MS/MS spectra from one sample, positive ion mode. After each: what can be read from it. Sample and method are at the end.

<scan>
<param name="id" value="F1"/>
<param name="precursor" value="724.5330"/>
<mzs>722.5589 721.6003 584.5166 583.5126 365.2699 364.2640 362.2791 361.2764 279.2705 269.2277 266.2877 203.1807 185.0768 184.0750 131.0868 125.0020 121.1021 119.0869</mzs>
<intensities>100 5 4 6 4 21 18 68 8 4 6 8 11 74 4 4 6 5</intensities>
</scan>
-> The ion is C41H75NO7P+. Likely class: Glycerophospholipids. Confidence 0.99. RT = 9.8 min.
Peak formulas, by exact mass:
119.0869 C9H11+
121.1021 C9H13+
125.0020 C2H6O4P+
203.1807 C15H23+
266.2877 C18H36N+
269.2277 C20H29+
279.2705 C19H35O+
361.2764 C23H37O3+
583.5126 C39H67O3+

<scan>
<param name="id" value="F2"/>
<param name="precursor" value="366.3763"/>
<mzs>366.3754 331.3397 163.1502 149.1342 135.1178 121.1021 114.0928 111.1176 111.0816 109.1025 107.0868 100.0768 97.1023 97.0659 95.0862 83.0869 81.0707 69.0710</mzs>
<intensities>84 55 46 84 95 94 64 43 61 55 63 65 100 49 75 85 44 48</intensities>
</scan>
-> Losses from the precursor: H2O + NH3 to 331.3397. Tentative formulas, best first: C24H48NO+ (score 0.75, explains 100%). The first would be C24H47NO as [M+H]+. Assuming C24H48NO+: assigned ions: 331.3397 C24H43+, 163.1502 C12H19+, 149.1342 C11H17+, 135.1178 C10H15+, 121.1021 C9H13+, 114.0928 C6H12NO+, 111.1176 C8H15+, 111.0816 C7H11O+, 109.1025 C8H13+, 107.0868 C8H11+, 100.0768 C5H10NO+, 97.1023 C7H13+, 97.0659 C6H9O+, 95.0862 C7H11+, 83.0869 C6H11+, 81.0707 C6H9+, 69.0710 C5H9+. RT = 9.8 min

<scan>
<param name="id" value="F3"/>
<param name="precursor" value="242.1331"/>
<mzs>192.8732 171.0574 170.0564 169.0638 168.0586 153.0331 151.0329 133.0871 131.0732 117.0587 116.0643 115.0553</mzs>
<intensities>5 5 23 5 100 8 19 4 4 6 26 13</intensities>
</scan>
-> Tentative formulas, best first: C11H20N3OS+ (score 0.16, explains 62%); C13H21ClNO+ (score 0.11, explains 74%). RT = 9.8 min

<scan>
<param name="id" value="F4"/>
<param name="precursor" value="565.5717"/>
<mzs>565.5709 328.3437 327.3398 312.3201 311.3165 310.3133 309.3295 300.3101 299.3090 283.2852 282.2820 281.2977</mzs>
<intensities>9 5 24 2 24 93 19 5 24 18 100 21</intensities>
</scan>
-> [M+H]+ of C36H72N2O2; a weak lead is N-[2-(hexadecanoylamino)ethyl]octadecanamide, CCCCCCCCCCCCCCCCCC(=O)NCCNC(=O)CCCCCCCCCCCCCCC or something close to it. This scan alone may not settle the call. Confidence 0.69. RT = 9.9 min.
Peak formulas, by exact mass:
281.2977 C18H37N2+
282.2820 C18H36NO+
299.3090 C18H39N2O+
309.3295 C20H41N2+
310.3133 C20H40NO+
327.3398 C20H43N2O+
565.5709 C36H73N2O2+ precursor
Structure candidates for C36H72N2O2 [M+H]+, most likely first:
69% N-[2-(hexadecanoylamino)ethyl]octadecanamide, CCCCCCCCCCCCCCCCCC(=O)NCCNC(=O)CCCCCCCCCCCCCCC
31% other

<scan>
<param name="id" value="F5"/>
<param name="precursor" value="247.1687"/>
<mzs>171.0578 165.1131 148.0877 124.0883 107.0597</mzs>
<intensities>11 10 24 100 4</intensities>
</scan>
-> Tentative composition C12H19N6+. Confidence 0.74. RT = 9.9 min.
Peak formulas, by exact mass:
124.0883 C6H10N3+
148.0877 C8H10N3+ loss of C4H9N3
165.1131 C8H13N4+ loss of C4H6N2

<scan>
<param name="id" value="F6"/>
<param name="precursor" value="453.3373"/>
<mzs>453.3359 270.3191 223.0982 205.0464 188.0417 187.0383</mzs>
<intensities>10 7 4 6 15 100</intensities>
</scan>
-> Tentative composition C28H46NaO3+. Confidence 0.58. RT = 10.0 min.
Structure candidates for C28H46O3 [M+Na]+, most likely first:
11% Cc1c(O)cc2c(c1C=O)OC(C)(CCCC(C)CCCC(C)CCCC(C)C)CC2
10% Cc1cc(O)c(C=O)c2c1OC(C)(CCCC(C)CCCC(C)CCCC(C)C)CC2
6% CC(=O)c1c(O)ccc2c1OC(C)(CCCC(C)CCCC(C)CCCC(C)C)CC2
4% CC(=O)c1cc2c(cc1O)OC(C)(CCCC(C)CCCC(C)CCCC(C)C)CC2
69% other

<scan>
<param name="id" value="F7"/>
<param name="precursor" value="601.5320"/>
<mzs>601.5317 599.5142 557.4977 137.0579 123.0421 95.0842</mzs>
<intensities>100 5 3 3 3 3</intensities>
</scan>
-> Likely inorganic or metal-containing ion. This scan alone may not settle the call. Confidence 0.78. RT = 10.1 min

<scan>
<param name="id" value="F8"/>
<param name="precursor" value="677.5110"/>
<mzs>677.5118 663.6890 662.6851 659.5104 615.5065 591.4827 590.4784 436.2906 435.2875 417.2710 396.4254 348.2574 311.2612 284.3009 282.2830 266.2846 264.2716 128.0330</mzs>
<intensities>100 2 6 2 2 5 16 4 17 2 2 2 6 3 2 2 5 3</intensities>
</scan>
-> Tentative composition C37H70N2NaO7+. Confidence 0.58. RT = 10.1 min.
Peak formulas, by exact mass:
264.2716 C18H34N+
266.2846 C18H36N+
282.2830 C18H36NO+
311.2612 C19H35O3+
396.4254 C26H54NO+
435.2875 C22H40N2NaO5+
615.5065 C36H68N2NaO4+ loss of CH2O3
677.5118 C37H70N2NaO7+ precursor
Structure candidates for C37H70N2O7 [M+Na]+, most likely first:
40% CC(C)CCCCCCCCCCCC(=O)OC(CCCCCCCCCCCC(C)C)CC(=O)NCC(=O)NC(CO)C(=O)O
60% other

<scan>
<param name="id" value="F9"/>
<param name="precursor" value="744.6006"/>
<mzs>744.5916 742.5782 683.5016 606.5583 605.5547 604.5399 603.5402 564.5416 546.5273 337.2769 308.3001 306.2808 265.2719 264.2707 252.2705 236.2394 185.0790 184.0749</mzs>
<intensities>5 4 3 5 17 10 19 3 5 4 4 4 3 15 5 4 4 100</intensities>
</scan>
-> Tentative formulas, best first: C42H82NO9+ (score 0.70, explains 86%); C49H78NO4+ (score 0.10, explains 84%). The first would be C42H81NO9 as [M+H]+. Assuming C42H82NO9+: fragment formulas: 605.5547 C39H73O4+, 603.5402 C39H71O4+, 546.5273 C36H68NO2+, 264.2707 C18H34N+, 252.2705 C17H34N+, 236.2394 C16H30N+, 184.0749 C12H10NO+. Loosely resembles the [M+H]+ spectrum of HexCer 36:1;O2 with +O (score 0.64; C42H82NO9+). RT = 10.2 min

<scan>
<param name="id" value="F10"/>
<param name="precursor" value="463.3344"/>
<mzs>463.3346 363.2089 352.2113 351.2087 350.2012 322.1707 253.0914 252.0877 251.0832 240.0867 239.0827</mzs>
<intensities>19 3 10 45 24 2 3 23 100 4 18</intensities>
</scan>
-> [M+H]+ of C30H42N2O2; a weak lead is 1,4-bis(octylamino)anthracene-9,10-dione, CCCCCCCCNc1ccc(NCCCCCCCC)c2c1C(=O)c1ccccc1C2=O or something close to it. Likely class: Anthracenes. Confidence 0.52. RT = 10.2 min.
Peak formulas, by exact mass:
239.0827 C14H11N2O2+
251.0832 C15H11N2O2+
351.2087 C22H27N2O2+
463.3346 C30H43N2O2+ precursor
Structure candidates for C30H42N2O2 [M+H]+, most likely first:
26% 1,4-bis(octylamino)anthracene-9,10-dione, CCCCCCCCNc1ccc(NCCCCCCCC)c2c1C(=O)c1ccccc1C2=O
26% 1,4-bis(2-ethylhexylamino)anthracene-9,10-dione, CCCCC(CC)CNc1ccc(NCC(CC)CCCC)c2c1C(=O)c1ccccc1C2=O
48% other

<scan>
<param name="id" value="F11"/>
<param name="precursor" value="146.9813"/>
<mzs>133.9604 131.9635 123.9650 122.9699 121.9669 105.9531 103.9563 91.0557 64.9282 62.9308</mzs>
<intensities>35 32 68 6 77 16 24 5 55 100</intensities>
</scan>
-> Likely inorganic or metal-containing ion. Confidence 0.80. RT = 10.3 min

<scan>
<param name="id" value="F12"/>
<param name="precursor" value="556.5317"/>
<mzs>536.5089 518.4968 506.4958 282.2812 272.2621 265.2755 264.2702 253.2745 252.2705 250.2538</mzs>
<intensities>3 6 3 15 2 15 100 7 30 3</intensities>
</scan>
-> A weak lead: Cer 34:0;O3, C34H69NO4, [M+H]+. Confidence 0.58. RT = 10.3 min.
Peak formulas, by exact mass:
252.2705 C17H34N+
264.2702 C18H34N+
282.2812 C18H36NO+

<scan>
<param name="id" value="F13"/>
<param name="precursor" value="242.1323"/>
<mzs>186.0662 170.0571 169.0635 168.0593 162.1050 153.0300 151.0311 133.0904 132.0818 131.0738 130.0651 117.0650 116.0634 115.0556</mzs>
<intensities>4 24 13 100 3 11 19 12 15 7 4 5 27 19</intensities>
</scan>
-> [M+H]+ of C13H20ClNO; best candidate, uncertain: threo-Dihydrobupropion, CC(NC(C)(C)C)C(O)c1cccc(Cl)c1. Likely class: Benzene and substituted derivatives. Confidence 0.53. RT = 10.3 min.
Peak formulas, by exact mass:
115.0556 C9H7+
132.0818 C9H10N+
168.0593 C9H11ClN+ loss of C4H10O
Structure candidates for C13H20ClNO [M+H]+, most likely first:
53% threo-Dihydrobupropion, CC(NC(C)(C)C)C(O)c1cccc(Cl)c1
47% other

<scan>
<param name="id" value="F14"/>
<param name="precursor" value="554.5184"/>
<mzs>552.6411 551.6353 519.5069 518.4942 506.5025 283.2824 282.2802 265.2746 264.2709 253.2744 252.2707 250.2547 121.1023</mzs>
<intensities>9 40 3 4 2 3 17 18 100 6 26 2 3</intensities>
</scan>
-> A weak lead: Cer 34:1;O3, C34H67NO4, [M+H]+. Confidence 0.54. RT = 10.3 min.
Peak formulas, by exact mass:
252.2707 C17H34N+
264.2709 C18H34N+
282.2802 C18H36NO+

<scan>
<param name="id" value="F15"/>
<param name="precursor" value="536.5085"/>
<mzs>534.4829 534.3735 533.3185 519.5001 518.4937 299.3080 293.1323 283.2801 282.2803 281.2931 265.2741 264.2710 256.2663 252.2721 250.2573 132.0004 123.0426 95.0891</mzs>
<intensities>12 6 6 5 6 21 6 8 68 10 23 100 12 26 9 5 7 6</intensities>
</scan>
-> A weak lead: Cer 34:2;O2, C34H65NO3, [M+H]+. This scan alone may not settle the call. Confidence 0.50. RT = 10.3 min.
Peak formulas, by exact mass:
123.0426 C7H7O2+
252.2721 C17H34N+
256.2663 C16H34NO+
264.2710 C18H34N+
282.2803 C18H36NO+
518.4937 C34H64NO2+ loss of H2O

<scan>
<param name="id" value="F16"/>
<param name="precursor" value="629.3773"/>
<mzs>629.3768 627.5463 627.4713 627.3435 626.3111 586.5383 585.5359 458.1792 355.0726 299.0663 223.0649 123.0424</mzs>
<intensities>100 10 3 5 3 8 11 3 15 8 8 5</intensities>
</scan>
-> Likely siloxane background ion. Confidence 0.95. RT = 10.4 min

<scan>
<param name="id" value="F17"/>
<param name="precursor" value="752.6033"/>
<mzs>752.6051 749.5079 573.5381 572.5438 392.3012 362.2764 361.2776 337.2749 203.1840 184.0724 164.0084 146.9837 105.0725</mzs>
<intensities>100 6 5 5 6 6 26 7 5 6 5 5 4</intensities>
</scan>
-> A weak lead: HexCer 36:0;O2, C42H83NO8, [M+Na]+. This ion alone may not settle the call. Confidence 0.59. RT = 10.6 min.
Peak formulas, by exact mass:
392.3012 C20H42NO6+
572.5438 C36H71NNaO2+
752.6051 C42H83NNaO8+ precursor

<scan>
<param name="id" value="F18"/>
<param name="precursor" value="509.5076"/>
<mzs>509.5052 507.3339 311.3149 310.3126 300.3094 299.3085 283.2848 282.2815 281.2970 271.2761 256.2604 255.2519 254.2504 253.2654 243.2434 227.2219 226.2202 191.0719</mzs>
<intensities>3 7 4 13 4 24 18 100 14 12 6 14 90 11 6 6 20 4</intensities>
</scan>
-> [M+H]+ of C32H64N2O2; a weak lead is N-[2-(tetradecanoylamino)ethyl]hexadecanamide, CCCCCCCCCCCCCCCC(=O)NCCNC(=O)CCCCCCCCCCCCC or something close to it. Likely class: Fatty Acyls. Confidence 0.50. RT = 10.6 min.
Peak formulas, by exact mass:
243.2434 C14H31N2O+
253.2654 C16H33N2+
254.2504 C16H32NO+
271.2761 C16H35N2O+
281.2970 C18H37N2+
282.2815 C18H36NO+
299.3085 C18H39N2O+
310.3126 C20H40NO+
509.5052 C32H65N2O2+ precursor
Structure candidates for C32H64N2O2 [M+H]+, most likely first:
50% N-[2-(tetradecanoylamino)ethyl]hexadecanamide, CCCCCCCCCCCCCCCC(=O)NCCNC(=O)CCCCCCCCCCCCC
50% other

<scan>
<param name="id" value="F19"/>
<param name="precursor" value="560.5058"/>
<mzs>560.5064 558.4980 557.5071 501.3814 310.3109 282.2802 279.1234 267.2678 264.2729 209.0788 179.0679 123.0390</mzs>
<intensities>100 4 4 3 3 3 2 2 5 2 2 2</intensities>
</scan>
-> The ion is C34H67NNaO3+. This ion alone may not settle the call. RT = 10.7 min

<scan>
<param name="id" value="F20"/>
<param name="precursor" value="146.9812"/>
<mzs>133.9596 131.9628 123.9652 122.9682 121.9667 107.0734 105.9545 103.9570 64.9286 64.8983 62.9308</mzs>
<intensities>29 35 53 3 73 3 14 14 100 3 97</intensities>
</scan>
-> Likely inorganic or metal-containing ion. Confidence 0.80. RT = 10.8 min

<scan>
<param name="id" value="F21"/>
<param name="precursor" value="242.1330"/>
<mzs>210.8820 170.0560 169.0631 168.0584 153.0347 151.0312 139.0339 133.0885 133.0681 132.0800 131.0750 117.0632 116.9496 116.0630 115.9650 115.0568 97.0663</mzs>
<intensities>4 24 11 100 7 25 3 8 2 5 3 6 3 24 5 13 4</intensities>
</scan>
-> [M+H]+ of C13H20ClNO, probably threo-Dihydrobupropion, CC(NC(C)(C)C)C(O)c1cccc(Cl)c1. Likely class: Benzene and substituted derivatives. This scan alone may not settle the call. Confidence 0.89. RT = 10.9 min.
Peak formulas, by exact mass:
132.0800 C9H10N+
168.0584 C9H11ClN+ loss of C4H10O
Structure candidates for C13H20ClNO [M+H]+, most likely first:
89% threo-Dihydrobupropion, CC(NC(C)(C)C)C(O)c1cccc(Cl)c1
11% other

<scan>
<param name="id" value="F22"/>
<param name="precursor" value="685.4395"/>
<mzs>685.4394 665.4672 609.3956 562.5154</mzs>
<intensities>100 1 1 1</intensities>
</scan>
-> Tentative composition C42H63NaO4P+. This ion alone may not settle the call. RT = 11.0 min

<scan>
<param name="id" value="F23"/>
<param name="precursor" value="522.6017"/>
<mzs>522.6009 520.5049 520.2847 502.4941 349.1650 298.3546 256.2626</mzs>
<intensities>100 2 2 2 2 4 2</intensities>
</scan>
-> Tentative composition C36H76N+. This scan alone may not settle the call. RT = 11.0 min

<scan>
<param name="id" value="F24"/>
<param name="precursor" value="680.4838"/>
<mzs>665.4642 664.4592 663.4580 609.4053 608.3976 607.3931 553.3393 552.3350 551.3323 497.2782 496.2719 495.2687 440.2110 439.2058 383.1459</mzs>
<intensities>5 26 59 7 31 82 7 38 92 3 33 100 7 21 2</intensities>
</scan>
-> [M+NH4]+ of C42H63O4P, probably Tris(2,4-di-tert-butylphenyl)phosphate, CC(C)(C)c1ccc(OP(=O)(Oc2ccc(C(C)(C)C)cc2C(C)(C)C)Oc2ccc(C(C)(C)C)cc2C(C)(C)C)c(C(C)(C)C)c1. Likely class: Organic phosphoric acids and derivatives. Confidence 0.80. RT = 11.0 min.
Peak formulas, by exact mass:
439.2058 C26H32O4P+
495.2687 C30H40O4P+
551.3323 C34H48O4P+
607.3931 C38H56O4P+ loss of C4H11N
609.4053 C38H58O4P+ loss of C4H9N
663.4580 C42H64O4P+ loss of NH3
Structure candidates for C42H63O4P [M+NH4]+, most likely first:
80% Tris(2,4-di-tert-butylphenyl)phosphate, CC(C)(C)c1ccc(OP(=O)(Oc2ccc(C(C)(C)C)cc2C(C)(C)C)Oc2ccc(C(C)(C)C)cc2C(C)(C)C)c(C(C)(C)C)c1
20% other

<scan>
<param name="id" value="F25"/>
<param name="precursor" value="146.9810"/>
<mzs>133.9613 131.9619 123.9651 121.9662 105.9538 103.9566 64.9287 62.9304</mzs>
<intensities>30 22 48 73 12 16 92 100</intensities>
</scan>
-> Likely inorganic or metal-containing ion. Confidence 0.80. RT = 11.3 min

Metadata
Source: Homo sapiens
MS platform: maXis
Sample metadata: material: saliva; extract: methanol; treatment: before tooth brushing; time: time point 8
Title: SEED - Saliva Metabolomics
Repository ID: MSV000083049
